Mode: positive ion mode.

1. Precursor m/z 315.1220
very strong (above 50% of base peak): m/z 133.0648 [C9H9O+]
strong (15-50%): m/z 149.0596 [C9H9O2+] / 107.0492 [C7H7O+] / 297.1100
medium (4-15%): m/z 123.0439 [C7H7O2+] / 134.0679 / 117.8832 / 159.1177 [C12H15+] / 145.0647 [C10H9O+] / 250.7955 / 276.7618 / 291.0731
Annotation?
Tentatively 6-Hydroxyenterolactone, O=C1OCC(Cc2cccc(O)c2)C1Cc1cc(O)ccc1O or a related isomer (C18H18O5, [M+H]+). Class: Furanoid lignans. (p = 0.52). Eluted at 214 s.
Chance of each structure for C18H18O5 [M+H]+: 5-Hydroxyenterolactone, O=C1OCC(Cc2cccc(O)c2)C1Cc1cc(O)cc(O)c1 0.26; 4'-Hydroxyenterolactone, O=C1OCC(Cc2ccc(O)c(O)c2)C1Cc1cccc(O)c1 0.10; 4-Hydroxyenterolactone, O=C1OCC(Cc2cccc(O)c2)C1Cc1ccc(O)c(O)c1 0.08; 6'-Hydroxyenterolactone, O=C1OCC(Cc2cc(O)ccc2O)C1Cc1cccc(O)c1 0.04; 6-Hydroxyenterolactone, O=C1OCC(Cc2cccc(O)c2)C1Cc1cc(O)ccc1O 0.04; none of these 0.48

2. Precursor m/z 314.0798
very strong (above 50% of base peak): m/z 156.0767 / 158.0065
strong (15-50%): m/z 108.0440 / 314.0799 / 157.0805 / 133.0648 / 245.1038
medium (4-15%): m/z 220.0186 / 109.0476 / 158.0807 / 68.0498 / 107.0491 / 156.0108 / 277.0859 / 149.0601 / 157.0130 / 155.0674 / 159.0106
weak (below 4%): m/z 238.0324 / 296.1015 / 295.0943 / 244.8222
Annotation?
By mass alone: 158.0807 C7H12NO3+, 156.0767 C6H10N3O2+, 108.0440 C6H6NO+, 107.0491 C7H7O+, 68.0498 C4H6N+. No confident formula. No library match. Eluted at 217 s.

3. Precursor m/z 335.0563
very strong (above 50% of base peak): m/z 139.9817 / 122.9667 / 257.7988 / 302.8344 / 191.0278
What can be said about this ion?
Likely inorganic or metal-containing ion. (p = 0.65). Eluted at 220 s.

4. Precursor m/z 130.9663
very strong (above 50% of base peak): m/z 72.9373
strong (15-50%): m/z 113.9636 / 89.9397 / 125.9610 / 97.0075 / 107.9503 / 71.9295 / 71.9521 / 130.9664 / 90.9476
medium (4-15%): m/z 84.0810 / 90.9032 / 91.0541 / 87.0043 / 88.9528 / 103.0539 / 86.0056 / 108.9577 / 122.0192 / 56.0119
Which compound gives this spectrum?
Likely inorganic or metal-containing ion. (p = 0.80). Eluted at 221 s.

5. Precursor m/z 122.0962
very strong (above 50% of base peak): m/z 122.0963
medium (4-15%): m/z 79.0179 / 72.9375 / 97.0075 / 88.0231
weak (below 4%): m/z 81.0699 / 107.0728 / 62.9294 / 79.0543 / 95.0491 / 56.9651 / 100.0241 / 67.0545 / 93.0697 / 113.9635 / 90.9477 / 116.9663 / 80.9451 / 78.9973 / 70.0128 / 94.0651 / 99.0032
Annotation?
Ion formula C8H12N+; adduct and structure open. This scan alone may not settle the call. Eluted at 222 s.

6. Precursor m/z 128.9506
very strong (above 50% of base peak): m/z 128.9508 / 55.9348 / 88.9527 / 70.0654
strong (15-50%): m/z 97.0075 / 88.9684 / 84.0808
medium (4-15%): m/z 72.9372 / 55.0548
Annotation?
Likely inorganic or metal-containing ion. (p = 0.80). Eluted at 223 s.

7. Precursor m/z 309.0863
very strong (above 50% of base peak): m/z 263.0810 [C16H11N2O2+] / 309.0864 [precursor]
strong (15-50%): m/z 281.0912 [C16H13N2O3+]
medium (4-15%): m/z 264.0840
weak (below 4%): m/z 282.0952 / 206.0829 / 249.9942 / 81.9827 / 61.9800 / 126.8660 / 82.0178 / 52.9079
Which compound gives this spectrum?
[M+H]+ of C17H12N2O4, probably Flazin, O=C(O)c1cc2c([nH]c3ccccc32)c(-c2ccc(CO)o2)n1. (p = 0.75). Eluted at 227 s.
Chance of each structure for C17H12N2O4 [M+H]+: Flazin, O=C(O)c1cc2c([nH]c3ccccc32)c(-c2ccc(CO)o2)n1 0.75; none of these 0.25

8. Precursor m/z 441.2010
very strong (above 50% of base peak): m/z 177.0546 [C10H9O3+ feruloyl acylium]
strong (15-50%): m/z 265.1537 [C14H21N2O3+ from *NCCCCNC(=O)C=Cc1ccc(O)c(OC)c1]
medium (4-15%): m/z 145.0278 [C9H5O2+] / 137.8119 / 60.7038 / 58.4080
Best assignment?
C24H28N2O6, seen as [M+H]+; assigned to Diferuloyl putrescine, COc1cc(C=CC(=O)NCCCCNC(=O)C=Cc2ccc(O)c(OC)c2)ccc1O. (p = 0.94). Eluted at 228 s.
Chance of each structure for C24H28N2O6 [M+H]+: Diferuloyl putrescine, COc1cc(C=CC(=O)NCCCCNC(=O)C=Cc2ccc(O)c(OC)c2)ccc1O 0.94; none of these 0.06

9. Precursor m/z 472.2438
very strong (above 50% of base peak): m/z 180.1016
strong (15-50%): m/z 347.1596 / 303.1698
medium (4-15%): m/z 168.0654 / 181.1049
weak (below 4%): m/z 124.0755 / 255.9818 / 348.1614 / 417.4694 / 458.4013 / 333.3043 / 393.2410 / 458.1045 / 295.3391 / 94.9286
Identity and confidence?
By mass alone: 168.0654 C8H10NO3+. Candidate ion formulas, none certain: C25H34N3O6+ 0.41. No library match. Eluted at 228 s.

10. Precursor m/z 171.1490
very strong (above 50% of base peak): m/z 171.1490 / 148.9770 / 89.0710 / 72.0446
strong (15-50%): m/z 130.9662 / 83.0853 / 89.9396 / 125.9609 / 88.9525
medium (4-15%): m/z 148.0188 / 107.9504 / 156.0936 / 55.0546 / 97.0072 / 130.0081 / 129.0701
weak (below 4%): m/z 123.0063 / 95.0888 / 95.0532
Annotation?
Tentative composition C9H19N2O+. Eluted at 230 s.

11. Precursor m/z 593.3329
very strong (above 50% of base peak): m/z 344.1726 [C19H24N2O4+•]
strong (15-50%): m/z 343.1648 [C19H23N2O4+] / 345.1765
medium (4-15%): m/z 468.2488 [C26H34N3O5+] / 593.3327 [precursor] / 285.1599 [C17H21N2O2+] / 469.2539
weak (below 4%): m/z 271.1418 / 180.1016 / 343.2052 / 164.0706 / 325.1520 / 83.0859 / 420.7289 / 420.7820
Which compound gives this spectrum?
C33H45N4O6+; most likely C33H44N4O6 as [M+H]+. No structure assigned. (p = 0.74). Eluted at 231 s.
Chance of each structure for C33H44N4O6 [M+H]+: CCC1=C(C)C(Cc2[nH]c(C=C3N=C(CC4NC(=O)C(C)C4CC)C(C)=C3CCC(=O)O)c(CCC(=O)O)c2C)NC1=O (in silico) 0.16; none of these 0.84

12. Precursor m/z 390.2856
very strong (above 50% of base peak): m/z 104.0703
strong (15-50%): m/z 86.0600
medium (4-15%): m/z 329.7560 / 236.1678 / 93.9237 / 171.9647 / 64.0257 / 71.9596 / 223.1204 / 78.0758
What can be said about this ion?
By mass alone: 104.0703 C4H10NO2+, 86.0600 C4H8NO+. Candidate ion formulas, none certain: C20H40NO6+ 0.15. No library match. Eluted at 231 s.

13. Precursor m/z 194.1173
very strong (above 50% of base peak): m/z 194.1173 [precursor] / 135.0438 [C8H7O2+]
strong (15-50%): m/z 58.0655 [C3H8N+]
medium (4-15%): m/z 71.9520
weak (below 4%): m/z 130.9887 / 107.0486 [C7H7O+] / 137.0962 / 112.9784 / 111.9683 / 175.1489 / 135.1170 / 75.1037 / 114.0555 / 57.9924
Best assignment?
[M]+ of C11H16NO2; best candidate, uncertain: (4-carboxyphenyl)methyl-trimethylazanium, C[N+](C)(C)Cc1ccc(C(=O)O)cc1. (p = 0.56). Eluted at 232 s.
Chance of each structure for C11H16NO2 [M]+: (4-carboxyphenyl)methyl-trimethylazanium, C[N+](C)(C)Cc1ccc(C(=O)O)cc1 0.56; (3-carboxyphenyl)methyl-trimethylazanium, C[N+](C)(C)Cc1cccc(C(=O)O)c1 0.06; none of these 0.38

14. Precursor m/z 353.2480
very strong (above 50% of base peak): m/z 353.2474 [precursor]
strong (15-50%): m/z 335.2344
medium (4-15%): m/z 157.1014 [C12H13+] / 159.1168 [C12H15+] / 211.1485 [C16H19+] / 197.1328 [C15H17+] / 95.0856 [C7H11+] / 105.0698 [C8H9+] / 107.0853 [C8H11+] / 145.1010 [C11H13+] / 225.1638 [C17H21+] / 101.0593 [C5H9O2+] / 143.0851 [C11H11+] / 317.2274
weak (below 4%): m/z 185.1319 [C14H17+] / 235.1480 [C18H19+] / 183.1162 [C14H15+] / 81.0698 [C6H9+] / 123.0801 [C8H11O+] / 147.1173 [C11H15+] / 311.1993 [C21H27O2+] / 199.1473 [C15H19+]
Which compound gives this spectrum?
Ion formula C24H33O2+; adduct and structure open. Class: Steroids and steroid derivatives. (p = 0.99). Eluted at 235 s.

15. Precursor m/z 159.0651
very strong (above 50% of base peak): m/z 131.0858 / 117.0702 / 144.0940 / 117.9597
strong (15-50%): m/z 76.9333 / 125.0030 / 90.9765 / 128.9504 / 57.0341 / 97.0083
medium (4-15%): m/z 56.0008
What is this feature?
Tentative composition C7H11O4+. This scan alone may not settle the call. Eluted at 240 s.

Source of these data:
Source: Rattus
Mass spectrometer: Q Exactive
Preparation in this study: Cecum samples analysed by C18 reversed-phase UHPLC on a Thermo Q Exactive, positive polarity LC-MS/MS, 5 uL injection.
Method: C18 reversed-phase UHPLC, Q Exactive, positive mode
Material: cecum
Data set: SEED - Rat Cecum
MassIVE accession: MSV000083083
